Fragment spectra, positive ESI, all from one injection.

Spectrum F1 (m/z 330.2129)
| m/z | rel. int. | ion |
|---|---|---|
| 83.049 | 2 |  |
| 86.097 | 3 |  |
| 87.044 | 100 | C4H7O2+ |
| 89.060 | 5 | C4H9O2+ |
| 95.049 | 3 |  |
| 101.060 | 7 | C5H9O2+ |
| 109.065 | 2 |  |
| 127.075 | 2 |  |
| 131.070 | 8 | C6H11O3+ |
| 157.086 | 2 |  |
| 175.097 | 28 | C8H15O4+ |
| 231.101 | 2 |  |
| 249.076 | 2 |  |
| 249.113 | 3 |  |
| 263.149 | 7 | C12H23O6+ loss of CH9NO2 |
| 277.107 | 4 |  |
| 295.081 | 4 |  |
| 295.118 | 6 |  |
| 313.091 | 3 |  |
| 313.130 | 4 |  |
Result: Ion formula probably C13H32NO8+. This ion alone may not settle the call. Observed at 3.2 min.

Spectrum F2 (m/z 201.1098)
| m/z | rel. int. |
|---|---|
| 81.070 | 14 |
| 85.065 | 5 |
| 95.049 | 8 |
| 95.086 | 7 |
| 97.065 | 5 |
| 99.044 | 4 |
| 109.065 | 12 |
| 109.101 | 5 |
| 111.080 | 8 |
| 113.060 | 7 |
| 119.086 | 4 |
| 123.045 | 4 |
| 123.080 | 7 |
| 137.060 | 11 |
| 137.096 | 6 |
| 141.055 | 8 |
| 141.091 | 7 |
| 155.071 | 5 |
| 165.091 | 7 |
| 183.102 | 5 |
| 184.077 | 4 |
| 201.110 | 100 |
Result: Low-mass fragments fit 141.055 C7H9O3+. Observed at 3.1 min.

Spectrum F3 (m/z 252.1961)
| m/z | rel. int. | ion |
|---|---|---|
| 87.044 | 1 | C4H7O2+ |
| 103.039 | 2 |  |
| 124.076 | 1 | C7H10NO+ |
| 167.071 | 1 |  |
| 174.091 | 1 |  |
| 178.124 | 1 |  |
| 178.159 | 20 | C12H20N+ loss of C3H6O2 |
| 185.081 | 2 |  |
| 188.107 | 1 |  |
| 192.102 | 2 |  |
| 202.086 | 1 |  |
| 206.081 | 1 |  |
| 206.117 | 2 |  |
| 216.102 | 1 |  |
| 216.120 | 1 |  |
| 220.097 | 4 |  |
| 234.076 | 4 |  |
| 234.112 | 8 |  |
| 234.149 | 2 |  |
| 234.185 | 1 | C15H24NO+ loss of H2O |
| 235.119 | 1 |  |
| 252.196 | 100 | C15H26NO2+ precursor |
Result: Ion formula probably C15H26NO2+. Observed at 3.1 min.

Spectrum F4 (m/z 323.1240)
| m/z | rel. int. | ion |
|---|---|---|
| 124.076 | 7 | C7H10NO+ |
| 138.092 | 7 | C8H12NO+ |
| 234.113 | 6 | C13H16NO3+ loss of C2H3NO3 |
| 244.097 | 9 | C14H14NO3+ loss of CH5NO3 |
| 249.124 | 5 | C13H17N2O3+ loss of C2H2O3 |
| 259.071 | 8 | C13H11N2O4+ loss of C2H8O2 |
| 259.101 | 7 |  |
| 260.092 | 8 | C14H14NO4+ loss of CH5NO2 |
| 261.125 | 6 |  |
| 261.160 | 5 |  |
| 262.108 | 6 | C14H16NO4+ loss of CH3NO2 |
| 277.117 | 14 |  |
| 287.100 | 9 |  |
| 287.136 | 5 |  |
| 288.086 | 6 |  |
| 291.098 | 88 | C14H15N2O5+ loss of CH4O |
| 291.133 | 8 |  |
| 305.113 | 46 | C15H17N2O5+ loss of H2O |
| 305.150 | 30 |  |
| 306.098 | 10 | C15H16NO6+ loss of NH3 |
| 306.136 | 5 |  |
| 323.123 | 100 | C15H19N2O6+ precursor |
Result: Ion formula probably C15H19N2O6+. Observed at 2.9 min.

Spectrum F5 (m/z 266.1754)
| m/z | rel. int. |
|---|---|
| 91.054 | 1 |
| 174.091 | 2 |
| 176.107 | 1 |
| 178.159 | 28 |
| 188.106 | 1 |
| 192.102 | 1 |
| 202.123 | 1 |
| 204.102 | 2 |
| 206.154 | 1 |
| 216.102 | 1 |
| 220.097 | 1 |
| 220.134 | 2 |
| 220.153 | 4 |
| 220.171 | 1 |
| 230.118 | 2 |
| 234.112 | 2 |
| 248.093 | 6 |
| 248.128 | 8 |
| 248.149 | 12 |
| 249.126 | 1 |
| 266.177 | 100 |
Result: Ion formula probably C15H24NO3+. Observed at 3.2 min.

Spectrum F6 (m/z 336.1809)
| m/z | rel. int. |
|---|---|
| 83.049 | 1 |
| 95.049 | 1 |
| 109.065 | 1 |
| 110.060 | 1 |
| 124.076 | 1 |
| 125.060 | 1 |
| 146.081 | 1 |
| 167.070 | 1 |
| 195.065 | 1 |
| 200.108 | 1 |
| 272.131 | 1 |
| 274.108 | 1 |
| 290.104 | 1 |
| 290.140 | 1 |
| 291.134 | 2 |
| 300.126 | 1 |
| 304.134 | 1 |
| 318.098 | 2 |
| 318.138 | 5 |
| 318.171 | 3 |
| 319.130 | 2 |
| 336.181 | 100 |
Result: Likely formula C18H25NO5 ([M+H]+, ion C18H26NO5+). Observed at 3.1 min.

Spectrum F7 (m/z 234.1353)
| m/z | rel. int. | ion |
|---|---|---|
| 100.075 | 3 |  |
| 110.060 | 7 | C6H8NO+ |
| 125.060 | 5 |  |
| 136.062 | 100 | C5H6N5+ loss of C6H10O |
| 142.086 | 7 |  |
| 152.071 | 7 |  |
| 159.103 | 2 |  |
| 174.092 | 2 |  |
| 174.127 | 6 |  |
| 184.098 | 2 |  |
| 188.106 | 3 |  |
| 188.143 | 3 |  |
| 190.124 | 2 |  |
| 192.138 | 3 |  |
| 202.088 | 3 |  |
| 202.123 | 5 |  |
| 216.102 | 9 |  |
| 216.138 | 9 |  |
Result: Ion formula probably C11H16N5O+. Observed at 3.0 min.

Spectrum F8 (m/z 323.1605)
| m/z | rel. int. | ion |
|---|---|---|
| 105.070 | 3 | C8H9+ |
| 109.065 | 3 | C7H9O+ |
| 124.076 | 4 | C7H10NO+ |
| 189.058 | 6 |  |
| 190.123 | 3 | C12H16NO+ |
| 205.097 | 5 | C11H13N2O2+ |
| 206.104 | 7 | C11H14N2O2+• |
| 207.114 | 5 | C11H15N2O2+ |
| 217.084 | 3 |  |
| 245.131 | 4 |  |
| 259.100 | 4 |  |
| 263.141 | 3 |  |
| 273.123 | 11 | C15H17N2O3+ loss of CH6O2 |
| 277.115 | 6 |  |
| 287.137 | 6 |  |
| 291.098 | 4 |  |
| 291.133 | 8 | C15H19N2O4+ loss of CH4O |
| 305.112 | 12 |  |
| 305.149 | 32 | C16H21N2O4+ loss of H2O |
| 306.097 | 4 |  |
| 306.135 | 3 | C16H20NO5+ loss of NH3 |
| 323.161 | 100 | C16H23N2O5+ precursor |
Result: Ion formula probably C16H23N2O5+. Observed at 3.3 min.

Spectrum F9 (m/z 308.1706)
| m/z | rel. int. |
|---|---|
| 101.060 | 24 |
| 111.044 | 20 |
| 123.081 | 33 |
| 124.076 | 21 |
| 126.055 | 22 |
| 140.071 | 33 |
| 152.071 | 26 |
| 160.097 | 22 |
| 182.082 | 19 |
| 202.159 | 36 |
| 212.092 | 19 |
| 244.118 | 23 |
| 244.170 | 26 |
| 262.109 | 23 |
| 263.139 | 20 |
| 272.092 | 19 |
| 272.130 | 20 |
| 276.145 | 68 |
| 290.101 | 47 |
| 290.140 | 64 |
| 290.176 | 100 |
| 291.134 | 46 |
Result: Ion formula probably C13H26NO7+. This scan alone may not settle the call. Observed at 3.2 min.

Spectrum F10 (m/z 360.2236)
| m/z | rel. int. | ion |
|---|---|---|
| 87.044 | 100 | C4H7O2+ |
| 89.060 | 10 | C4H9O2+ |
| 95.049 | 4 |  |
| 113.060 | 8 | C6H9O2+ |
| 117.091 | 4 |  |
| 131.070 | 27 | C6H11O3+ |
| 133.086 | 4 |  |
| 175.097 | 5 | C8H15O4+ |
| 219.123 | 10 |  |
| 261.112 | 4 |  |
| 279.089 | 4 |  |
| 279.121 | 3 |  |
| 289.107 | 3 |  |
| 297.097 | 3 |  |
| 307.081 | 3 |  |
| 307.118 | 6 |  |
| 307.176 | 5 | C14H27O7+ loss of 2 H2O + NH3 |
| 325.092 | 5 |  |
| 325.129 | 6 |  |
| 342.148 | 3 |  |
| 343.137 | 3 |  |
| 360.219 | 11 | C14H34NO9+ precursor |
Result: Ion formula probably C14H34NO9+. This ion alone may not settle the call. Observed at 3.1 min.

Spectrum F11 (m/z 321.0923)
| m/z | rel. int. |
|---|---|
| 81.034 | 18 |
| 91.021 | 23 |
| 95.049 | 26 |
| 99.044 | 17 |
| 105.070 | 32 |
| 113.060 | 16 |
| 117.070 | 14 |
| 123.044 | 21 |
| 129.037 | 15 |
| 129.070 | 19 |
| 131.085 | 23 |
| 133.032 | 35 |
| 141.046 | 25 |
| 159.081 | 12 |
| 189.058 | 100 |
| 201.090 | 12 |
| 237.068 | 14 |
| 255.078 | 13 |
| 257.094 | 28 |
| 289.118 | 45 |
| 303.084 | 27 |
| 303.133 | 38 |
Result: Low-mass fragments fit 131.085 C10H11+, 129.070 C10H9+, 123.044 C7H7O2+, 117.070 C9H9+, 113.060 C6H9O2+, 105.070 C8H9+, 99.044 C5H7O2+, 95.049 C6H7O+, 81.034 C5H5O+. Observed at 3.3 min.

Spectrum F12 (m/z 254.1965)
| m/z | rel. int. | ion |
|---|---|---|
| 84.081 | 5 |  |
| 89.060 | 27 | C4H9O2+ |
| 103.075 | 55 | C5H11O2+ |
| 127.039 | 6 |  |
| 133.086 | 23 | C6H13O3+ |
| 147.101 | 11 |  |
| 151.097 | 11 | C6H15O4+ |
| 162.092 | 6 |  |
| 178.051 | 8 |  |
| 194.081 | 7 |  |
| 194.116 | 7 |  |
| 194.154 | 6 |  |
| 208.097 | 9 |  |
| 209.139 | 100 | C9H21O5+ loss of C2H7N |
| 218.118 | 6 |  |
| 222.041 | 7 |  |
| 222.076 | 5 |  |
| 236.092 | 20 |  |
| 236.127 | 14 |  |
| 236.165 | 19 |  |
| 236.201 | 10 |  |
| 237.124 | 16 |  |
Result: Likely formula C11H24O5 ([M+NH4]+, ion C11H28NO5+). Observed at 2.9 min.

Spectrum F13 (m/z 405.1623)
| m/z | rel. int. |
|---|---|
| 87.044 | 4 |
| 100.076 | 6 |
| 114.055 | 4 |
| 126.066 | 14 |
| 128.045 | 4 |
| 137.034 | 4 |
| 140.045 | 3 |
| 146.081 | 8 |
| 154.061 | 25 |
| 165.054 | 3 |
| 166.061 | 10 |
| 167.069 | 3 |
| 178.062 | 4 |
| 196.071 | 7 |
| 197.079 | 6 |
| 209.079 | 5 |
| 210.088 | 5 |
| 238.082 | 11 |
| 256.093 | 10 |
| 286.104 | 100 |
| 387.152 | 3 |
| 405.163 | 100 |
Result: Tentative formulas, best first: C15H25N4O9+ (score 0.61, explains 97%). Top candidate: [M+H]+ of C15H24N4O9. Under C15H25N4O9+: fragment formulas: 286.104 C11H16N3O6+, 256.093 C10H14N3O5+, 238.082 C10H12N3O4+, 210.088 C9H12N3O3+, 196.071 C8H10N3O3+, 166.061 C7H8N3O2+, 154.061 C6H8N3O2+, 146.081 C6H12NO3+, 137.034 C6H5N2O2+, 126.066 C5H8N3O+, 100.076 C5H10NO+. Observed at 3.1 min.

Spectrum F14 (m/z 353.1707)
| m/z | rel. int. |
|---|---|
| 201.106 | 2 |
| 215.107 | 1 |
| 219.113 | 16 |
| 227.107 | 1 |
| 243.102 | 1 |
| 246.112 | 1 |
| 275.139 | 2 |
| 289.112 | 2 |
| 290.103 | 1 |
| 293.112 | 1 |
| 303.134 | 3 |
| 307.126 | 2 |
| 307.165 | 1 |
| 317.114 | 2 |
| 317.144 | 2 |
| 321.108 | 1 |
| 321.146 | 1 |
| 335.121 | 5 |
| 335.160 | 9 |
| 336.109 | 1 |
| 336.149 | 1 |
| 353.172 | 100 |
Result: Precursor loses H2O to 335.160. Observed at 3.2 min.

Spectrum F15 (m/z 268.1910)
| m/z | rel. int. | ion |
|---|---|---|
| 87.044 | 1 | C4H7O2+ |
| 89.060 | 10 |  |
| 101.060 | 3 | C5H9O2+ |
| 103.075 | 15 | C5H11O2+ |
| 124.076 | 1 | C7H10NO+ |
| 147.102 | 8 | C7H15O3+ |
| 161.117 | 2 | C8H17O3+ |
| 169.049 | 1 |  |
| 180.066 | 1 |  |
| 190.086 | 1 |  |
| 194.154 | 2 | C12H20NO+ loss of C3H6O2 |
| 205.144 | 1 |  |
| 208.096 | 1 |  |
| 222.112 | 2 |  |
| 222.148 | 2 | C13H20NO2+ loss of C2H6O |
| 223.154 | 19 |  |
| 232.133 | 3 |  |
| 236.092 | 1 |  |
| 250.106 | 3 |  |
| 250.144 | 4 |  |
| 250.180 | 5 | C15H24NO2+ loss of H2O |
| 268.191 | 100 | C15H26NO3+ precursor |
Result: Ion formula probably C15H26NO3+. Observed at 3.3 min.

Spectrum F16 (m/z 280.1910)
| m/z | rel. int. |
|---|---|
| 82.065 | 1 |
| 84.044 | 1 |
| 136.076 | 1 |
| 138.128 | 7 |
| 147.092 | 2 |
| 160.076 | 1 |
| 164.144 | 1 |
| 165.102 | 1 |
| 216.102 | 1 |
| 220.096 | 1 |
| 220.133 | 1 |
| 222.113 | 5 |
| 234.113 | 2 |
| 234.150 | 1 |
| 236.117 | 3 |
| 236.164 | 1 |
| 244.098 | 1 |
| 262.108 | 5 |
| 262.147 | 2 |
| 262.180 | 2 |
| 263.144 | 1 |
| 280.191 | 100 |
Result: Ion formula probably C16H26NO3+. Observed at 2.9 min.

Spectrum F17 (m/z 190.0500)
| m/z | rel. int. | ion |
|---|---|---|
| 120.081 | 30 |  |
| 162.055 | 100 | C9H8NO2+ loss of CO |
| 190.050 | 76 | C10H8NO3+ precursor |
Result: Tentatively Kynurenic acid, O=C(O)c1cc(=O)c2ccccc2[nH]1 (C10H7NO3, [M+H]+). Observed at 3.1 min.
Candidates for C10H7NO3 [M+H]+, with the chance of each: Kynurenic acid, O=C(O)c1cc(=O)c2ccccc2[nH]1: 0.61; 8-hydroxy-2-quinolinecarboxylic acid, O=C(O)c1ccc2cccc(O)c2n1: 0.05; other: 0.34

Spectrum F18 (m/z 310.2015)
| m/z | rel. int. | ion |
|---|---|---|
| 97.029 | 5 | C5H5O2+ |
| 109.028 | 3 | C6H5O2+ |
| 111.044 | 2 | C6H7O2+ |
| 113.060 | 2 | C6H9O2+ |
| 124.112 | 18 | C8H14N+ |
| 127.039 | 8 | C6H7O3+ |
| 141.055 | 3 | C7H9O3+ |
| 159.065 | 2 | C7H11O4+ |
| 184.134 | 4 | C10H18NO2+ |
| 201.076 | 4 |  |
| 233.102 | 3 |  |
| 238.107 | 5 | C12H16NO4+ loss of C5H12 |
| 246.112 | 2 |  |
| 264.122 | 2 |  |
| 266.212 | 2 | C16H28NO2+ loss of CO2 |
| 282.217 | 4 |  |
| 292.083 | 2 |  |
| 292.119 | 5 |  |
| 292.157 | 2 |  |
| 292.192 | 3 | C17H26NO3+ loss of H2O |
| 293.114 | 2 |  |
| 310.202 | 100 | C17H28NO4+ precursor |
Result: Ion formula probably C17H28NO4+. The call may need more than this one scan. Observed at 3.0 min.

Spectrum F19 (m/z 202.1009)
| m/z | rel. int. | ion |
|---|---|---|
| 76.022 | 4 |  |
| 110.060 | 2 |  |
| 111.044 | 3 |  |
| 125.060 | 2 |  |
| 128.071 | 4 |  |
| 142.086 | 4 |  |
| 146.038 | 23 | C4H8N3OS+ loss of C4H8 |
| 170.081 | 6 |  |
| 174.070 | 100 | C6H12N3OS+ loss of C2H4 |
| 202.101 | 99 | C8H16N3OS+ precursor |
Result: Likely formula C8H15N3OS ([M+H]+, ion C8H16N3OS+). Observed at 2.9 min.
Candidates for C8H15N3OS [M+H]+, with the chance of each: CCN=c1sn(CC)c(=O)n1CC (in silico): 0.07; CCn1c(=O)n(CC)n(CC)c1=S (in silico): 0.04; other: 0.89

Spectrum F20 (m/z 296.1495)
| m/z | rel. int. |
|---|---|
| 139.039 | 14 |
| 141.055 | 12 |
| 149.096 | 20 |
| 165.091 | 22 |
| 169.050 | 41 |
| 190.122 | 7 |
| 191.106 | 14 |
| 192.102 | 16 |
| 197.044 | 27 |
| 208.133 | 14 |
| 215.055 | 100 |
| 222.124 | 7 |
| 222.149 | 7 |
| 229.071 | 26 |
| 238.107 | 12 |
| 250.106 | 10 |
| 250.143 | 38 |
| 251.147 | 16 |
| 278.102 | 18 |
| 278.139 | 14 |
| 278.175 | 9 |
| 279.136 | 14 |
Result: Precursor loses H2O to 278.139, CH2O2 to 250.143. Low-mass fragments fit 169.050 C8H9O4+, 149.096 C10H13O+, 141.055 C7H9O3+, 139.039 C7H7O3+. Observed at 3.3 min.

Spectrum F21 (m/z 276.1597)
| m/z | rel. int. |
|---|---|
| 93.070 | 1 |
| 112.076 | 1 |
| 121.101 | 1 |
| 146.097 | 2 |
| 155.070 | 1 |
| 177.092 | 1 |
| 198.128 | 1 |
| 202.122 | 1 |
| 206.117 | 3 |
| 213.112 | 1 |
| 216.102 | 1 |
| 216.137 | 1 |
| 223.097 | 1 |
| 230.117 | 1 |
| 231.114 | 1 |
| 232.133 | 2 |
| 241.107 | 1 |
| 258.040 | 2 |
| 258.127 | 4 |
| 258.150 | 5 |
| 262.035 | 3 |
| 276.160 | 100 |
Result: Ion formula probably C16H22NO3+. Observed at 3.0 min.

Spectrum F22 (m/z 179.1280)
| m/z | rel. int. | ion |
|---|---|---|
| 89.060 | 100 | C4H9O2+ loss of C4H10O2 |
| 91.054 | 2 |  |
| 91.075 | 3 |  |
| 105.070 | 4 |  |
| 117.091 | 65 | C6H13O2+ loss of C2H6O2 |
| 133.086 | 12 | C6H13O3+ loss of C2H6O |
| 133.101 | 3 |  |
| 161.096 | 3 |  |
| 179.127 | 5 | C8H19O4+ precursor |
Result: Tentatively 2-[2-(2-Ethoxyethoxy)ethoxy]ethanol, CCOCCOCCOCCO (C8H18O4, [M+H]+). Likely class: Organooxygen compounds. Observed at 3.1 min.
Candidates for C8H18O4 [M+H]+, with the chance of each: 2-[2-(2-Ethoxyethoxy)ethoxy]ethanol, CCOCCOCCOCCO: 0.60; 2-(2-(2-ethoxyethoxy)ethoxy)ethanol, COCCOCCOCCOC: 0.10; other: 0.30

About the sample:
Source given for the study: environmental samples
Instrument: Q Exactive
Preparation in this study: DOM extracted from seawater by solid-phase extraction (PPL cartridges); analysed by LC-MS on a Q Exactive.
Sample metadata: method: Q Exactive LC-MS; setting: coral reef; material: coral reef seawater dissolved organic matter; extract: solid-phase extraction (PPL)
Study: DOM - Curacao Coral Reef
Tags: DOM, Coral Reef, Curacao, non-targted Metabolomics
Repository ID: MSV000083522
